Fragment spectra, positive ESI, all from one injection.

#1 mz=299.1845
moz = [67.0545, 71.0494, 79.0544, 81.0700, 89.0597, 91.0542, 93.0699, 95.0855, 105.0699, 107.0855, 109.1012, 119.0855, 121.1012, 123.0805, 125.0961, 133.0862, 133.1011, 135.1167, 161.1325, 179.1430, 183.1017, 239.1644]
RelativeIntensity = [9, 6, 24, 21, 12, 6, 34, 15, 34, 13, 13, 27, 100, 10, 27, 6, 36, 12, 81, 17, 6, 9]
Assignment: Assigned ions: 161.1325 C12H17+, 121.1012 C9H13+, 105.0699 C8H9+, 93.0699 C7H9+. C16H27O5+; most likely C16H26O5 as [M+H]+. No structure assigned. Eluted at 4.9 min.

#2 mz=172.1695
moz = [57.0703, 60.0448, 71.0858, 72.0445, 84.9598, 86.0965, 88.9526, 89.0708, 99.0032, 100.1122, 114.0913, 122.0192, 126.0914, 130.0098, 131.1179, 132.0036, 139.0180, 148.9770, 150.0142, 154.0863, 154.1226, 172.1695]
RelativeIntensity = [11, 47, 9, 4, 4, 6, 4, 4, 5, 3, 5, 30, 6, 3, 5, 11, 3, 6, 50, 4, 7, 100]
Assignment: Fragment formulas: 60.0448 C2H6NO+, 57.0703 C4H9+. C10H22NO+; most likely C10H21NO as [M+H]+. No structure assigned. Eluted at 4.9 min.

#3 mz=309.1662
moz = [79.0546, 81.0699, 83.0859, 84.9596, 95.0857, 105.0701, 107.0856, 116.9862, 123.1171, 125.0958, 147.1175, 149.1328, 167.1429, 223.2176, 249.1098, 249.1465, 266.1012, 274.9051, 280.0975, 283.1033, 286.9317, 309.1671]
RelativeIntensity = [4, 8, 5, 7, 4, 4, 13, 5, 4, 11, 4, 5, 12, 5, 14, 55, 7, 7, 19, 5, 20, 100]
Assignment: Ion formula probably C15H26NaO5+. This scan alone may not settle the call. Eluted at 4.9 min.

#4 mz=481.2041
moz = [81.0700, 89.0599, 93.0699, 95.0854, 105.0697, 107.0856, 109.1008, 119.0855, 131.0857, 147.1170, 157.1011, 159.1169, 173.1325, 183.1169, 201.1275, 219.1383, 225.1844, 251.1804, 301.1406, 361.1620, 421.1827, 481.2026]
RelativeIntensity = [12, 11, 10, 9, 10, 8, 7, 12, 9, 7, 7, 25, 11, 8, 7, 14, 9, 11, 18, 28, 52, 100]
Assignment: C22H34NaO10+; most likely C22H34O10 as [M+Na]+. No structure assigned. Eluted at 4.9 min.

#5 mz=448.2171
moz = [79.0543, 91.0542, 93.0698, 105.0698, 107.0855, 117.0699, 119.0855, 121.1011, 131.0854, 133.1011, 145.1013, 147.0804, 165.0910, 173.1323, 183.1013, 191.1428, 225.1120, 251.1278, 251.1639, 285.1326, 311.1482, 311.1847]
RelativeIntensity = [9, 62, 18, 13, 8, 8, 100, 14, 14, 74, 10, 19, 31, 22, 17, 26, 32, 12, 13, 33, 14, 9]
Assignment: Fragment formulas: 285.1326 C14H21O6+, 119.0855 C9H11+, 91.0542 C7H7+. C20H34NO10+; most likely C20H30O10 as [M+NH4]+. No structure assigned. Eluted at 4.9 min.
Candidates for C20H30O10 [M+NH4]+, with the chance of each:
- CC(=O)OC(C)CC(CC(CC1CC(OC(C)=O)CC(=O)O1)OC(C)=O)OC(C)=O 0.29
- CC(=O)OCC1C(COC(C)=O)C(COC(C)=O)C(COC(C)=O)C1COC(C)=O 0.03
- other 0.68

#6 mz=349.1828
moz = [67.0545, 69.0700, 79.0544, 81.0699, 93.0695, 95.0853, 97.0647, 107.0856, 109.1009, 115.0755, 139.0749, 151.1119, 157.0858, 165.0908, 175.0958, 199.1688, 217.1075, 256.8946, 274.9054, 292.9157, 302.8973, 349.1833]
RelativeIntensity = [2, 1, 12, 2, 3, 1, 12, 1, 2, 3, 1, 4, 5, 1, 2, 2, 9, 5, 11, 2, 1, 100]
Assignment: [M+Na]+ of C14H30O8, probably heptaethylene glycol, OCCOCCOCCOCCOCCOCCOCCO. Another ion of the same compound would help confirm this. Eluted at 4.9 min.

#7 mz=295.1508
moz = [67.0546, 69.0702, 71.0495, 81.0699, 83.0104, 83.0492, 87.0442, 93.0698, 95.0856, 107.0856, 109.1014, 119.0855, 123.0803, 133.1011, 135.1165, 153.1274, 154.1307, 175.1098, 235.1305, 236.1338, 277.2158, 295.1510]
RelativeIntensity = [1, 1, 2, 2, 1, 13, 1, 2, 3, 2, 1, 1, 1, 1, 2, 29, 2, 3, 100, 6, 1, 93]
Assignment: C14H24NaO5+; most likely C14H24O5 as [M+Na]+. No structure assigned. This scan alone may not settle the call. Eluted at 4.9 min.
Candidates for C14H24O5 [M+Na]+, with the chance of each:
- CC(=O)OC1CC(C(C)(C)O)C(OC(C)=O)CC1C 0.26
- CC(=O)OCC(C)C1OCC(OC(C)=O)C(C)C1C 0.04
- CCC1(C(C)C)OC(OC(C)=O)C(OC(C)=O)C1C 0.04
- [(3R,4S)-2-acetyloxy-4,5,5-triethyloxolan-3-yl] acetate, CCC1C(OC(C)=O)C(OC(C)=O)OC1(CC)CC 0.03
- other 0.63

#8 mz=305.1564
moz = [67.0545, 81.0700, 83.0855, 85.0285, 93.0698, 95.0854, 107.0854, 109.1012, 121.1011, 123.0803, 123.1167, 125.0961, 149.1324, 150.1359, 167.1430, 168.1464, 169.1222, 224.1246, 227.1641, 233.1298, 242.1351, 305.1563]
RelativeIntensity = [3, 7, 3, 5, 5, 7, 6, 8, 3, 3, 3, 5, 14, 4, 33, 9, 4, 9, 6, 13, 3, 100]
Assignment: [M+Na]+ of C12H26O7, probably Hexaethylene glycol, OCCOCCOCCOCCOCCOCCO. Another ion of the same compound would help confirm this. Eluted at 4.9 min.

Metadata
Species: Homo sapiens
Mass spectrometer: Q Exactive
Study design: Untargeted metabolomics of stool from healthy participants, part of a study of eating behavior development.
Clinical group: healthy
Method: C18 RP-UHPLC, Q Exactive, positive mode
Material: stool
Extract: ethanol-water (9:1)
Dataset: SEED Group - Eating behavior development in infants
